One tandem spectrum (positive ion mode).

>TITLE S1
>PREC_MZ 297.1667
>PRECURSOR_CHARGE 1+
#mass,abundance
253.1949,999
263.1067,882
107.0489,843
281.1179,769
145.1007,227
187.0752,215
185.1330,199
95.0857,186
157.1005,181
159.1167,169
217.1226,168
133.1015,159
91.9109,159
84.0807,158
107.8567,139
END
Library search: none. Formula: undetermined. Fragments with one fitting formula: 159.1167 C12H15+, 157.1005 C12H13+, 145.1007 C11H13+, 133.1015 C10H13+, 95.0857 C7H11+, 84.0807 C5H10N+. RT = 3.3 min

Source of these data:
Organism: Mus musculus
MS platform: Q Exactive
Sample metadata: strain: C57BL/6N; latitude and longitude as deposited: 42.06 N, 87.67 W; method: C18 reverse phase, positive mode, Q Exactive; treatment: BBS (control); time: necropsy; material: stool; extract: methanol-water (1:1); sleep: ad libitum
Project: ONR Primary - Stool
Tags: sleep, GNPS, ONR, Stool, Metabolomics
